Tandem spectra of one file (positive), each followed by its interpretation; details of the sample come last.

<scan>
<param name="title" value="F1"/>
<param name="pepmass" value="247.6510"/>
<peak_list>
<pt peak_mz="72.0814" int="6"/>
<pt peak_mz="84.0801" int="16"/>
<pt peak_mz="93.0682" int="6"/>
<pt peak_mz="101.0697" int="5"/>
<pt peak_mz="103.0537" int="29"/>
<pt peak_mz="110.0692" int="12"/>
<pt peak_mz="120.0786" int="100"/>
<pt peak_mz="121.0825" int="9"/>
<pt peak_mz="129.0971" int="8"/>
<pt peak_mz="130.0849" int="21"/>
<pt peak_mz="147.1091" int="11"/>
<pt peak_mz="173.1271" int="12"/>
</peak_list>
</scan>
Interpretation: No confident formula. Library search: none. Observed at 91 s.

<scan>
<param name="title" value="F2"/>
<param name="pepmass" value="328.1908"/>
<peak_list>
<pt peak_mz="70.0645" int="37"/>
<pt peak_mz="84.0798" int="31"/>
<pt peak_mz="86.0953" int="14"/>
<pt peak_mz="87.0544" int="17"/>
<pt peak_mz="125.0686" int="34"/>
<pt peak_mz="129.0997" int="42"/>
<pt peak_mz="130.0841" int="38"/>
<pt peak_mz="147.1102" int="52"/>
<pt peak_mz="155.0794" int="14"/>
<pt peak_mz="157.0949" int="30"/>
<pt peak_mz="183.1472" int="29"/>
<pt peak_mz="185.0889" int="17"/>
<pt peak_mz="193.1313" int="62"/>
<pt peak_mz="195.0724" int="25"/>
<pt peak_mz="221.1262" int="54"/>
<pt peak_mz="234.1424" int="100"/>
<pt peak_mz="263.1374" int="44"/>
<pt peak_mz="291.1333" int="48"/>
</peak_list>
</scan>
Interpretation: Fragments with one fitting formula: 147.1102 C6H15N2O2+, 87.0544 C3H7N2O+, 86.0953 C5H12N+, 84.0798 C5H10N+, 70.0645 C4H8N+. Commonly read as 84.0798 (lysine or pipecolate immonium), 70.0645 (proline immonium), though other structures fit. No confident formula. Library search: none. Observed at 66 s.

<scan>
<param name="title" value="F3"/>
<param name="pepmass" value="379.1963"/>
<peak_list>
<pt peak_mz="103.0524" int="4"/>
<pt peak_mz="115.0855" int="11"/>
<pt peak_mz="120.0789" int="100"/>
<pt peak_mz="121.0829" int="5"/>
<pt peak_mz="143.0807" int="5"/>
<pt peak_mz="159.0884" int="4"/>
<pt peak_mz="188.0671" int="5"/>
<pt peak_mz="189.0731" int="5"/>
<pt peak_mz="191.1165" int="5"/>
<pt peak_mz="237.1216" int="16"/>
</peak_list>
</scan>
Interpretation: Fragments with one fitting formula: 115.0855 C5H11N2O+. Formula candidates: C18H27N4O5+, score 0.10. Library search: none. Observed at 109 s.

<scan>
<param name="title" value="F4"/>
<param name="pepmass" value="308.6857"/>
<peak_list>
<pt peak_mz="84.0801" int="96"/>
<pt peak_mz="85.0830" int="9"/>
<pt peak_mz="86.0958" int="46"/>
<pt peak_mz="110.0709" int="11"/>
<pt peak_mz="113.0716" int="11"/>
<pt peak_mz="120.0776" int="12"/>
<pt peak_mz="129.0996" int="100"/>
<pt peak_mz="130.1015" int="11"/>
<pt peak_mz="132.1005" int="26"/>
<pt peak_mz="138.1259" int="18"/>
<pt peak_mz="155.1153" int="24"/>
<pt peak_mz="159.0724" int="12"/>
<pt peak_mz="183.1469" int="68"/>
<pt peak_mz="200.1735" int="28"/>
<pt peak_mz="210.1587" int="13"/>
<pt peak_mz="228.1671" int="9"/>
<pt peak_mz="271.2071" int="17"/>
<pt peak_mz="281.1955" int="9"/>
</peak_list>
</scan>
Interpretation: Fragments with one fitting formula: 86.0958 C5H12N+, 84.0801 C5H10N+. Commonly read as 86.0958 (leucine or isoleucine immonium), 84.0801 (lysine or pipecolate immonium), though other structures fit. No confident formula. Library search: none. Observed at 144 s.

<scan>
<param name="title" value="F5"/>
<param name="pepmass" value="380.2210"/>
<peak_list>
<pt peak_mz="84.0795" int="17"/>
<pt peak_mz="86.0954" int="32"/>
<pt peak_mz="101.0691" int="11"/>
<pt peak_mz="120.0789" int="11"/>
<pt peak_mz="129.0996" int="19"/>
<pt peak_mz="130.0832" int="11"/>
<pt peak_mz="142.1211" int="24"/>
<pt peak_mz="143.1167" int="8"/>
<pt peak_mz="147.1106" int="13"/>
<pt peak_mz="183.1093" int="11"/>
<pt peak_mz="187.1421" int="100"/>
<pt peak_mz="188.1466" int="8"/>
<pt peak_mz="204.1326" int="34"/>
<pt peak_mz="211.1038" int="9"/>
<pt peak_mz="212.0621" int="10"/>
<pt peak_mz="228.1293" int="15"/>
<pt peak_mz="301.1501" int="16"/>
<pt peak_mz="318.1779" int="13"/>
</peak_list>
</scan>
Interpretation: Fragments with one fitting formula: 147.1106 C6H15N2O2+, 101.0691 C4H9N2O+, 86.0954 C5H12N+, 84.0795 C5H10N+. Commonly read as 84.0795 (lysine or pipecolate immonium), though other structures fit. No confident formula. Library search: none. Observed at 84 s.

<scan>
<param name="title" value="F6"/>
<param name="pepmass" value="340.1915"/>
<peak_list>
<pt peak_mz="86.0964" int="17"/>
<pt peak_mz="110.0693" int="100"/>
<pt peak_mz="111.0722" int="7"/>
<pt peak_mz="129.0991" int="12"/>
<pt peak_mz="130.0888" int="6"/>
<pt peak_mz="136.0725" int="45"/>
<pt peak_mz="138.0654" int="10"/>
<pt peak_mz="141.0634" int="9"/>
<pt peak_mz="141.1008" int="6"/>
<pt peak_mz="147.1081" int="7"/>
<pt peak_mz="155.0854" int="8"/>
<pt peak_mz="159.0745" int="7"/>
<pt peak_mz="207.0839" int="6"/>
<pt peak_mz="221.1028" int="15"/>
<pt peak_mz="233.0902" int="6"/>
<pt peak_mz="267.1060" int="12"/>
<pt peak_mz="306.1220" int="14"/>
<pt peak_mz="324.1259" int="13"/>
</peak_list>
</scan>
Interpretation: Fragments with one fitting formula: 86.0964 C5H12N+. Commonly read as 86.0964 (leucine or isoleucine immonium), though other structures fit. No confident formula. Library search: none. Observed at 141 s.

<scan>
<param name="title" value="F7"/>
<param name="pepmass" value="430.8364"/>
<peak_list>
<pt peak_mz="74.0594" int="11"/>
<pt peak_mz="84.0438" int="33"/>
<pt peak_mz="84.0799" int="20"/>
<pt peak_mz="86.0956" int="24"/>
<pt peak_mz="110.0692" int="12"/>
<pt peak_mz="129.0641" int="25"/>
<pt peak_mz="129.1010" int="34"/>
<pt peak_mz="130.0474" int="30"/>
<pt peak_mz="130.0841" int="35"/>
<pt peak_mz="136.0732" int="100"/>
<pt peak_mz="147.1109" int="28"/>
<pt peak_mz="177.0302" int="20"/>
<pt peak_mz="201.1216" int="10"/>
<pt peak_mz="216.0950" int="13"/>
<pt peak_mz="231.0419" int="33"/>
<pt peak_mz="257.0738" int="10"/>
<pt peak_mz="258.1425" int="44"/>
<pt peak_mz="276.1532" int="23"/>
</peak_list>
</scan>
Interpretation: Fragments with one fitting formula: 86.0956 C5H12N+, 84.0799 C5H10N+, 84.0438 C4H6NO+, 74.0594 C3H8NO+. Commonly read as 86.0956 (leucine or isoleucine immonium), 84.0799 (lysine or pipecolate immonium), 84.0438 (glutamate or glutamine fragment), though other structures fit. No confident formula. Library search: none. Observed at 143 s.

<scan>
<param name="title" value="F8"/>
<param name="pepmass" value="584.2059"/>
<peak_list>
<pt peak_mz="118.0306" int="7" annotation="C4H8NOS+"/>
<pt peak_mz="147.0567" int="27" annotation="C5H11N2OS+"/>
<pt peak_mz="149.0729" int="16" annotation="C5H13N2OS+"/>
<pt peak_mz="177.0303" int="16"/>
<pt peak_mz="181.0457" int="8" annotation="C5H13N2OS2+"/>
<pt peak_mz="231.0418" int="33"/>
<pt peak_mz="254.0624" int="9"/>
<pt peak_mz="293.0973" int="7"/>
<pt peak_mz="325.0983" int="100"/>
<pt peak_mz="326.1017" int="18"/>
<pt peak_mz="327.0975" int="9"/>
<pt peak_mz="379.1071" int="10"/>
<pt peak_mz="436.1328" int="10"/>
<pt peak_mz="437.1524" int="20" annotation="C17H29N2O9S+"/>
<pt peak_mz="454.1416" int="28"/>
<pt peak_mz="509.1709" int="7" annotation="C19H33N4O8S2+ loss of C2H5NO2"/>
<pt peak_mz="566.1997" int="14"/>
<pt peak_mz="584.2040" int="9" annotation="C21H38N5O10S2+ precursor"/>
</peak_list>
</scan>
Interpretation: Best ion formula, uncertain: C21H38N5O10S2+. Estimated probability 0.52. Observed at 104 s.

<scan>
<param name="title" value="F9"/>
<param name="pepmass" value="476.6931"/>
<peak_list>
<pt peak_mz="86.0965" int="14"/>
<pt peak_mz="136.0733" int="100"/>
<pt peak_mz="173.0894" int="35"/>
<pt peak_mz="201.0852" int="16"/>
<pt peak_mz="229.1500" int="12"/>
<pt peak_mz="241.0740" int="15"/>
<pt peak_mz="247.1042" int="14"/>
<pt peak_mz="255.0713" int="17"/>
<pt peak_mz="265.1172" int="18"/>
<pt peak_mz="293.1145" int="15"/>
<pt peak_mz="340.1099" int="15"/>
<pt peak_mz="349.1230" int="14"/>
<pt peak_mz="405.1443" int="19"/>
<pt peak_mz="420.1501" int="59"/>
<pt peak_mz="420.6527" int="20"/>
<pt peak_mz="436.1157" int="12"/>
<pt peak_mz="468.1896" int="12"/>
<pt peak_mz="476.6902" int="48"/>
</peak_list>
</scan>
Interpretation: Fragments with one fitting formula: 86.0965 C5H12N+. No confident formula. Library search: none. Observed at 138 s.

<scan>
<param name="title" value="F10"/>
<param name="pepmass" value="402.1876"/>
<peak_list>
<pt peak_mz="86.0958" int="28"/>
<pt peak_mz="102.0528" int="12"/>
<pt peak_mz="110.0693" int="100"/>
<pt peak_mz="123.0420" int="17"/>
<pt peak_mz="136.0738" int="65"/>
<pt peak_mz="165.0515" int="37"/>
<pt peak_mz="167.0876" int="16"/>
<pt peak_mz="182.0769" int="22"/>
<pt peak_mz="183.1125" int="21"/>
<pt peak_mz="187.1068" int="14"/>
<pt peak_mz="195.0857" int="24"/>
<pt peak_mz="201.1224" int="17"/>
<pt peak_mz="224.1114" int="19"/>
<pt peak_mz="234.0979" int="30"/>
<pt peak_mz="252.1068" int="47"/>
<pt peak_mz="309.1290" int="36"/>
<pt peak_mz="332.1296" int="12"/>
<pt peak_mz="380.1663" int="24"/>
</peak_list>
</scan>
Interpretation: Fragments with one fitting formula: 102.0528 C4H8NO2+, 86.0958 C5H12N+. Commonly read as 86.0958 (leucine or isoleucine immonium), though other structures fit. No confident formula. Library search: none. Observed at 102 s.

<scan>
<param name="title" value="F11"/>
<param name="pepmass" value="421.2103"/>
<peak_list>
<pt peak_mz="86.0956" int="32" annotation="C5H12N+"/>
<pt peak_mz="100.0754" int="14" annotation="C5H10NO+"/>
<pt peak_mz="110.0676" int="15"/>
<pt peak_mz="129.1000" int="21"/>
<pt peak_mz="131.0799" int="14" annotation="C5H11N2O2+"/>
<pt peak_mz="142.1193" int="22"/>
<pt peak_mz="145.0970" int="14" annotation="C6H13N2O2+"/>
<pt peak_mz="147.1100" int="33" annotation="C6H15N2O2+"/>
<pt peak_mz="150.0553" int="37"/>
<pt peak_mz="159.0749" int="23" annotation="C6H11N2O3+"/>
<pt peak_mz="173.0891" int="12" annotation="C7H13N2O3+"/>
<pt peak_mz="173.1279" int="25" annotation="C8H17N2O2+"/>
<pt peak_mz="187.1055" int="28" annotation="C8H15N2O3+"/>
<pt peak_mz="187.1425" int="37" annotation="C9H19N2O2+"/>
<pt peak_mz="207.0786" int="28"/>
<pt peak_mz="215.1001" int="17" annotation="C9H15N2O4+"/>
<pt peak_mz="226.1515" int="13" annotation="C11H20N3O2+"/>
<pt peak_mz="244.1633" int="100" annotation="C11H22N3O3+"/>
</peak_list>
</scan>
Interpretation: Likely formula C17H32N4O6S ([M+H]+, ion C17H33N4O6S+). A better scan would help confirm this. Estimated probability 0.79. Observed at 141 s.

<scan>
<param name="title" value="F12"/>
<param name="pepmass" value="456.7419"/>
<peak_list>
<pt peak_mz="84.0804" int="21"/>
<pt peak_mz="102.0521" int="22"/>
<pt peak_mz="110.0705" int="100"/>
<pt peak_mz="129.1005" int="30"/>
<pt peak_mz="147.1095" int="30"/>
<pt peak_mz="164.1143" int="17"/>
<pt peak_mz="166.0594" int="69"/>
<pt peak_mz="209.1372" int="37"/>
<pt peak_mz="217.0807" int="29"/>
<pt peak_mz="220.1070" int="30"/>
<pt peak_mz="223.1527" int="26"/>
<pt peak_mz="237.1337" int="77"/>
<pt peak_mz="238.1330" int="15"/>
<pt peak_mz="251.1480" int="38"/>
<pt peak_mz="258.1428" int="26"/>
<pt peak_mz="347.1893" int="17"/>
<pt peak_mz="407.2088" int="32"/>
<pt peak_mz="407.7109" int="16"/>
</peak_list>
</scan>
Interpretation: Fragments with one fitting formula: 84.0804 C5H10N+. Commonly read as 84.0804 (lysine or pipecolate immonium), though other structures fit. No confident formula. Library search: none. Observed at 75 s.

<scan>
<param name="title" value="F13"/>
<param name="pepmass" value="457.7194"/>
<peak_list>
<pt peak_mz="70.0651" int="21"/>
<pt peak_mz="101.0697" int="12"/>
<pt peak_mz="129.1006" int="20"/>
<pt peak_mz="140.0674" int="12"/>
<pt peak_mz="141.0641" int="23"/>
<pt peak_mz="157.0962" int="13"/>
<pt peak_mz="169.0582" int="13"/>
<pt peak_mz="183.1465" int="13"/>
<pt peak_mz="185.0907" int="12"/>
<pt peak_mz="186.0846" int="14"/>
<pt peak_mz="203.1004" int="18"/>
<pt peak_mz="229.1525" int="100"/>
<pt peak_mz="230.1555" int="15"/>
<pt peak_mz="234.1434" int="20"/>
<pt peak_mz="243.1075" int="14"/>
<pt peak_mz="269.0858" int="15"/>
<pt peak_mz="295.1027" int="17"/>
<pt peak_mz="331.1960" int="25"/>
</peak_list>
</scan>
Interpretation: Fragments with one fitting formula: 101.0697 C4H9N2O+, 70.0651 C4H8N+. Commonly read as 70.0651 (proline immonium), though other structures fit. No confident formula. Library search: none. Observed at 137 s.

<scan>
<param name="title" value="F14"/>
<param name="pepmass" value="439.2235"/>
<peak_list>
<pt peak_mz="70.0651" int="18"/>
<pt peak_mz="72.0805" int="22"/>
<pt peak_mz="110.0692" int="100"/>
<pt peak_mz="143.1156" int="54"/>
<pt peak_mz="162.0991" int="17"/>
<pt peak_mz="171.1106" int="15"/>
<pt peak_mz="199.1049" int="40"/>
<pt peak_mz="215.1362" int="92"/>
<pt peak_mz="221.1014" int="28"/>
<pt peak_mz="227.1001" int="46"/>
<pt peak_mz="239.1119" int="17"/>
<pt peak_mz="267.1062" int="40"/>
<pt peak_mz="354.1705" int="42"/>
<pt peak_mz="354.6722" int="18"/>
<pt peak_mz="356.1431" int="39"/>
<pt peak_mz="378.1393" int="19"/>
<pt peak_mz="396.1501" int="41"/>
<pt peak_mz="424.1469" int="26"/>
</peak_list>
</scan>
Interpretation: Fragments with one fitting formula: 72.0805 C4H10N+, 70.0651 C4H8N+. Commonly read as 70.0651 (proline immonium), though other structures fit. No confident formula. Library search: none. Observed at 137 s.

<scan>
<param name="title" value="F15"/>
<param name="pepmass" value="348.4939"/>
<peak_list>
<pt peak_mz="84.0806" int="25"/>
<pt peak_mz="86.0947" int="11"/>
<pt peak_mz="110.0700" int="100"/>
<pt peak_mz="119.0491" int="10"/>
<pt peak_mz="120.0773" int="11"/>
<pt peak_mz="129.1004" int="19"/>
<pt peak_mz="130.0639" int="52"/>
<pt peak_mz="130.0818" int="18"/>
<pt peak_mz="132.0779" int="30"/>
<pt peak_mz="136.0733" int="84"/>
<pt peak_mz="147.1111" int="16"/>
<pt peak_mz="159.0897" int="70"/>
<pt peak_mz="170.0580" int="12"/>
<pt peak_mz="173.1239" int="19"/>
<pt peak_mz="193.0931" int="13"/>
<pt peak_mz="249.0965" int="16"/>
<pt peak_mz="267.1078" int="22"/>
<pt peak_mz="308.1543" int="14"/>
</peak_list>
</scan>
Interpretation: Fragments with one fitting formula: 130.0639 C9H8N+, 86.0947 C5H12N+, 84.0806 C5H10N+. Commonly read as 130.0639 (indole methylene), 84.0806 (lysine or pipecolate immonium), though other structures fit. No confident formula. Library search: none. Observed at 139 s.

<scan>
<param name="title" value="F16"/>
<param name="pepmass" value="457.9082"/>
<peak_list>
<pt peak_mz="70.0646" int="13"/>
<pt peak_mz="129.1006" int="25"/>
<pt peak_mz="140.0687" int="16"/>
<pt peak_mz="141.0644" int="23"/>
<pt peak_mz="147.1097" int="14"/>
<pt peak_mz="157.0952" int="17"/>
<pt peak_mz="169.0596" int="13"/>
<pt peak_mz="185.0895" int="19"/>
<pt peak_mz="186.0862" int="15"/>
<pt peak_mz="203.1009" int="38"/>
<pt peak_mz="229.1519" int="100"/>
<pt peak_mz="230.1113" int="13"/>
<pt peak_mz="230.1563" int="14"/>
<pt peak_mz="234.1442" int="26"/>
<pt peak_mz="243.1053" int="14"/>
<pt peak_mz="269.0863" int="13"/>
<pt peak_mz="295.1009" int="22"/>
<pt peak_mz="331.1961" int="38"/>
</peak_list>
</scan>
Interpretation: Fragments with one fitting formula: 70.0646 C4H8N+. No confident formula. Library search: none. Observed at 136 s.

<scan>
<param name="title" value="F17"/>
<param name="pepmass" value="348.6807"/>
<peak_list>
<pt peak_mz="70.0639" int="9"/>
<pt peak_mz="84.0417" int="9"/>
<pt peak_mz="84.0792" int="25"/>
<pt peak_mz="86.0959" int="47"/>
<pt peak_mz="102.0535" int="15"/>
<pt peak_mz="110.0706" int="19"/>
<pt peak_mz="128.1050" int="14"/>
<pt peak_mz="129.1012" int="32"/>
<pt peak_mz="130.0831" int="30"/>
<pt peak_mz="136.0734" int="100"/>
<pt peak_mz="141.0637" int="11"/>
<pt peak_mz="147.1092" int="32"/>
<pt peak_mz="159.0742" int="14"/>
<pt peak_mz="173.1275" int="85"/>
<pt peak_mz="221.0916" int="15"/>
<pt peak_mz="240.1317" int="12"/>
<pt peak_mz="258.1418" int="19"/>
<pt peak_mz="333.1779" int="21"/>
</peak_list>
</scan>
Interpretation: Fragments with one fitting formula: 102.0535 C4H8NO2+, 86.0959 C5H12N+, 84.0792 C5H10N+, 70.0639 C4H8N+. Commonly read as 86.0959 (leucine or isoleucine immonium), 84.0792 (lysine or pipecolate immonium), though other structures fit. No confident formula. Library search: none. Observed at 71 s.

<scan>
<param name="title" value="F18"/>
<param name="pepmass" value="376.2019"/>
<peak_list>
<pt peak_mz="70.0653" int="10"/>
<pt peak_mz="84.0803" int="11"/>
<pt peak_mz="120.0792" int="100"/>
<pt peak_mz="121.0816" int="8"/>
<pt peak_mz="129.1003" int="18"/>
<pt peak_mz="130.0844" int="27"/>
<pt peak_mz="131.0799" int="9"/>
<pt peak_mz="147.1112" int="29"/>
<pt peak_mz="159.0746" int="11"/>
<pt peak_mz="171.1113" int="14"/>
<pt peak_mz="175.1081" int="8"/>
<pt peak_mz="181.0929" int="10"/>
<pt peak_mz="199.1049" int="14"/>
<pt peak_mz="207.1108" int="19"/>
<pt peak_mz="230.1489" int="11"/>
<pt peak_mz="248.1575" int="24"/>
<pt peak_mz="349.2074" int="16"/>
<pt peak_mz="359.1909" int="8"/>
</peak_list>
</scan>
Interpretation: Fragments with one fitting formula: 84.0803 C5H10N+, 70.0653 C4H8N+. No confident formula. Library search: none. Observed at 140 s.

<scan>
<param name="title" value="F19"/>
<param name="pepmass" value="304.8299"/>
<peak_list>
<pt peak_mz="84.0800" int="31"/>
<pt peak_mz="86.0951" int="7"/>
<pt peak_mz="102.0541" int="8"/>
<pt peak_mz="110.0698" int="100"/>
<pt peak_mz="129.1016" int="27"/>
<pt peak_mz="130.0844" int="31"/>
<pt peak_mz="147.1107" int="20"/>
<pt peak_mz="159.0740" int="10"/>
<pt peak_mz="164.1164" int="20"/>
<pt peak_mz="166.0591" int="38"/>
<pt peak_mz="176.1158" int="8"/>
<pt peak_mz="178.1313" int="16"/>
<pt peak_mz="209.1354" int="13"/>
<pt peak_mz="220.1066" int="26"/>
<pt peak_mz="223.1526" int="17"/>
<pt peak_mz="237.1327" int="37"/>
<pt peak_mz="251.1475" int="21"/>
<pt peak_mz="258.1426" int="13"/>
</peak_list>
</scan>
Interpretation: Fragments with one fitting formula: 102.0541 C4H8NO2+, 86.0951 C5H12N+, 84.0800 C5H10N+. Commonly read as 84.0800 (lysine or pipecolate immonium), though other structures fit. No confident formula. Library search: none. Observed at 75 s.

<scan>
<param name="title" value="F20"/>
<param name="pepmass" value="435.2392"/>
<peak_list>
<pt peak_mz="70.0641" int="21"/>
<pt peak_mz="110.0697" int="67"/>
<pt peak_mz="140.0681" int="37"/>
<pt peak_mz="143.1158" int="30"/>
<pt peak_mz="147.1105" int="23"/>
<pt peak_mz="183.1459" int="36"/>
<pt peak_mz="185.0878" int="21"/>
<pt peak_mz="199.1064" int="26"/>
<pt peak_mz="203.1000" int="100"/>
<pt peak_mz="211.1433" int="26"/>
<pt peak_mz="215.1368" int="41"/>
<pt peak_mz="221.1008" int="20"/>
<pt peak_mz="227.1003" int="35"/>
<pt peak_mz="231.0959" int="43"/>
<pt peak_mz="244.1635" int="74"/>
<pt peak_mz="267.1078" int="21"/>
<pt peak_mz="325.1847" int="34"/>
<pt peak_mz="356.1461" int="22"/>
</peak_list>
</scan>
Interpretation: Fragments with one fitting formula: 147.1105 C6H15N2O2+, 70.0641 C4H8N+. Commonly read as 70.0641 (proline immonium), though other structures fit. No confident formula. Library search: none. Observed at 137 s.

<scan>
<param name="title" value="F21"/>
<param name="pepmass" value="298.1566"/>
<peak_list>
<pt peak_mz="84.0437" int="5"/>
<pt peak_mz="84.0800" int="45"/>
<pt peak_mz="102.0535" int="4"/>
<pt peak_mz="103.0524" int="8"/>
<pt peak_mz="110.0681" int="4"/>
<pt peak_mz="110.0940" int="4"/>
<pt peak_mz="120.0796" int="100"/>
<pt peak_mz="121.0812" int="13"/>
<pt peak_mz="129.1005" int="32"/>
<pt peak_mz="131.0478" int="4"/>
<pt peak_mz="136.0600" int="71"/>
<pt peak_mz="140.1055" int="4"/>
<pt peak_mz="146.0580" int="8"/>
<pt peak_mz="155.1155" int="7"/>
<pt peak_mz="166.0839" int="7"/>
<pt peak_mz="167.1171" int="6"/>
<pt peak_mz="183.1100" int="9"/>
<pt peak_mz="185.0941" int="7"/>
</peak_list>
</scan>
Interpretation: Fragments with one fitting formula: 167.1171 C9H15N2O+, 84.0800 C5H10N+, 84.0437 C4H6NO+. Commonly read as 84.0800 (lysine or pipecolate immonium), though other structures fit. No confident formula. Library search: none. Observed at 65 s.

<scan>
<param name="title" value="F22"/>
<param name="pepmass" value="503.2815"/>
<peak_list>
<pt peak_mz="86.0951" int="46" annotation="C5H12N+"/>
<pt peak_mz="140.0678" int="65"/>
<pt peak_mz="157.1326" int="41" annotation="C8H17N2O+"/>
<pt peak_mz="184.1059" int="72" annotation="C8H14N3O2+"/>
<pt peak_mz="185.0912" int="44" annotation="C8H13N2O3+"/>
<pt peak_mz="194.0908" int="49" annotation="C9H12N3O2+"/>
<pt peak_mz="195.0755" int="34" annotation="C9H11N2O3+"/>
<pt peak_mz="202.1173" int="39" annotation="C8H16N3O3+"/>
<pt peak_mz="203.1351" int="36"/>
<pt peak_mz="212.1012" int="100" annotation="C9H14N3O3+"/>
<pt peak_mz="213.0858" int="30"/>
<pt peak_mz="230.1110" int="91" annotation="C9H16N3O4+"/>
<pt peak_mz="238.1154" int="26" annotation="C11H16N3O3+"/>
<pt peak_mz="265.1269" int="40"/>
<pt peak_mz="266.1133" int="41"/>
<pt peak_mz="283.1378" int="98"/>
<pt peak_mz="301.1480" int="54" annotation="C12H21N4O5+"/>
<pt peak_mz="485.2715" int="48"/>
</peak_list>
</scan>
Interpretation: Likely formula C21H38N6O8 ([M+H]+, ion C21H39N6O8+). Likely class: Carboxylic acids and derivatives. Estimated probability 0.87. Observed at 78 s.
Chance of each structure for C21H38N6O8 [M+H]+: CC(C)CC(NC(=O)C(C)NC(=O)C(NC(=O)C(N)CCC(N)=O)C(C)O)C(=O)NC(C)C(=O)O (in silico) 13% | none of these 87%

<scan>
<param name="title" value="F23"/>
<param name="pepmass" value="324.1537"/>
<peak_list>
<pt peak_mz="113.0696" int="4"/>
<pt peak_mz="120.0789" int="100"/>
<pt peak_mz="121.0822" int="9"/>
<pt peak_mz="131.0794" int="15" annotation="C5H11N2O2+"/>
<pt peak_mz="144.0783" int="5" annotation="C10H10N+"/>
<pt peak_mz="149.0583" int="5" annotation="C9H9O2+"/>
<pt peak_mz="159.0743" int="6" annotation="C6H11N2O3+"/>
<pt peak_mz="166.0841" int="69" annotation="C9H12NO2+"/>
<pt peak_mz="167.0867" int="6"/>
<pt peak_mz="172.0742" int="8" annotation="C11H10NO+"/>
<pt peak_mz="189.0997" int="3"/>
<pt peak_mz="207.1108" int="15" annotation="C11H15N2O2+"/>
<pt peak_mz="235.1058" int="4"/>
<pt peak_mz="253.1157" int="17" annotation="C12H17N2O4+ loss of C3H5NO"/>
</peak_list>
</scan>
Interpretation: [M+H]+ of C15H21N3O5; probably Ala-Ser-Phe, CC(N)C(=O)NC(CO)C(=O)NC(Cc1ccccc1)C(=O)O or a near isomer. Likely class: Polypeptides. Estimated probability 0.77. Observed at 81 s.
Chance of each structure for C15H21N3O5 [M+H]+: Ala-Ser-Phe, CC(N)C(=O)NC(CO)C(=O)NC(Cc1ccccc1)C(=O)O 77% | none of these 23%

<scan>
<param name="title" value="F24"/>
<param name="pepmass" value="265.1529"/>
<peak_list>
<pt peak_mz="72.0809" int="24" annotation="C4H10N+"/>
<pt peak_mz="93.0688" int="4" annotation="C7H9+"/>
<pt peak_mz="103.0516" int="8"/>
<pt peak_mz="110.0703" int="5"/>
<pt peak_mz="120.0793" int="100"/>
<pt peak_mz="121.0834" int="7"/>
<pt peak_mz="147.1121" int="5" annotation="C6H15N2O2+"/>
<pt peak_mz="166.0843" int="19" annotation="C9H12NO2+ loss of C5H9NO"/>
<pt peak_mz="167.0225" int="4"/>
<pt peak_mz="175.1171" int="8"/>
</peak_list>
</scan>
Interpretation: Likely formula C14H20N2O3 ([M+H]+, ion C14H21N2O3+). Estimated probability 0.98. Observed at 132 s.
Chance of each structure for C14H20N2O3 [M+H]+: Valylphenylalanine, CC(C)C(N)C(=O)NC(Cc1ccccc1)C(=O)O 10% | none of these 90%

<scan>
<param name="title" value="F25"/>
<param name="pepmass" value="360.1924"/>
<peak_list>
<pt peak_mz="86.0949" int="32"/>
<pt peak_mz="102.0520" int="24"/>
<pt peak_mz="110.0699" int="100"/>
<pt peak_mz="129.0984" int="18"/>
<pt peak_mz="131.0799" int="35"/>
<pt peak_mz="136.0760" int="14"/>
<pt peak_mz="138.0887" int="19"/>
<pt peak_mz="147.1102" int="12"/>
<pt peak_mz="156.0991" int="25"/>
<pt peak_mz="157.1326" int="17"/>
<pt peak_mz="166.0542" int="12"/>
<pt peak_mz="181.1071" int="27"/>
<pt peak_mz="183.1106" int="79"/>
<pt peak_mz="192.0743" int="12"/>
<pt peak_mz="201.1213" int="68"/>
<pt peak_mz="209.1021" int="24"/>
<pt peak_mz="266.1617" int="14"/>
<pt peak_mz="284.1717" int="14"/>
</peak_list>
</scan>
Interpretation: Fragments with one fitting formula: 147.1102 C6H15N2O2+, 86.0949 C5H12N+. Commonly read as 86.0949 (leucine or isoleucine immonium), though other structures fit. No confident formula. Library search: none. Observed at 146 s.

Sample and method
Source: Mus musculus
Acquired on: impact
Run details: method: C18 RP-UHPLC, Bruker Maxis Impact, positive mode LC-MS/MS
Tags: GNPS, Metabolomics, mus musculus
